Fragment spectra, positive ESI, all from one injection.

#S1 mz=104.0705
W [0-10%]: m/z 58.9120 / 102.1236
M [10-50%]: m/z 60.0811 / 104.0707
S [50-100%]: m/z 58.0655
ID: Ion C4H10NO2+, likely [M+H]+ of C4H9NO2; structure open. Estimated probability 0.76. The spectrum may be mixed. tR 28.9 min. Collision energy 53.
Assigned peaks: 104.0707 precursor; 60.0811 C3H10N+ (CO2 lost); 58.0655 C3H8N+ (CH2O2 lost)
Ranked candidates for C4H9NO2 [M+H]+: Dimethylglycine, CN(C)CC(=O)O 0.10; N-Ethylglycine, CCNCC(=O)O 0.06; 3-amino-1-hydroxybutan-2-one, CC(N)C(=O)CO 0.04; 2-aminobutyric acid, CCC(N)C(=O)O 0.03; not listed 0.77

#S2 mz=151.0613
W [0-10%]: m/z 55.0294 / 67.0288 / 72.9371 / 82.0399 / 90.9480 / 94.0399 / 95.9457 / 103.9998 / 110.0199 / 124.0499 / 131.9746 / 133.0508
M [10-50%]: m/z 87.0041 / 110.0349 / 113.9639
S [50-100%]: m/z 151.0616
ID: The ion is C6H7N4O+. tR 28.9 min. Collision energy 53.

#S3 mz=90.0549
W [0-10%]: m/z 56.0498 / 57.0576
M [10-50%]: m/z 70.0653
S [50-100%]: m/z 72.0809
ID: The ion is C3H8NO2+. Much of the strong signal is not assigned to this ion. The spectrum may be mixed. tR 28.9 min. Collision energy 53.

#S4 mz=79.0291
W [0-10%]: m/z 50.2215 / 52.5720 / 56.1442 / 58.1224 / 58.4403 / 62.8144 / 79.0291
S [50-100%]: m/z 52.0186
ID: Ion C4H3N2+, likely [M+H]+ of C4H2N2; structure open. This scan alone may not settle the call. Estimated probability 0.84. tR 28.9 min. Collision energy 53.
Assigned peaks: 79.0291 precursor; 52.0186 C3H2N+ (HCN lost)
Ranked candidates for C4H2N2 [M+H]+: fumaronitrile, N#CC=CC#N 0.30; not listed 0.70

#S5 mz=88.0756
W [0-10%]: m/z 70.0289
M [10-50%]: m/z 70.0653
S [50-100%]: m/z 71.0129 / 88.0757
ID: Ion C4H10NO+, likely [M+H]+ of C4H9NO; structure open. The spectrum may be mixed. tR 28.9 min. Collision energy 53.

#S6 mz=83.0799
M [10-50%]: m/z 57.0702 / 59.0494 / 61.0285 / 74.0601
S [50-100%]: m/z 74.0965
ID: No confident match or formula. The spectrum may be mixed. tR 28.9 min. Collision energy 53.

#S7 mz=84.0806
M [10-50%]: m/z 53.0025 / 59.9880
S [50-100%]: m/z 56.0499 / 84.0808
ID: The ion is C5H10N+. The spectrum may be mixed. tR 29.0 min. Collision energy 53.

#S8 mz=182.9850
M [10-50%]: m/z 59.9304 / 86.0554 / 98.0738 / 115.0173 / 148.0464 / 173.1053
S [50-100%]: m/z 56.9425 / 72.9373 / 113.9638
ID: Reads as inorganic or metal-containing ion. This scan alone may not settle the call. Estimated probability 0.78. tR 29.0 min. Collision energy 53.

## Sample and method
MS platform: Thermo Q Exactive Orbitrap
Run type: pooled QC
Sample metadata: treatment group: Quality Control; material: Duodenum; chromatography: HILIC; Merck SeQuant ZIC-HILIC (150 x 2.1 mm, 5 µm); sample source: Quality Control
Dataset: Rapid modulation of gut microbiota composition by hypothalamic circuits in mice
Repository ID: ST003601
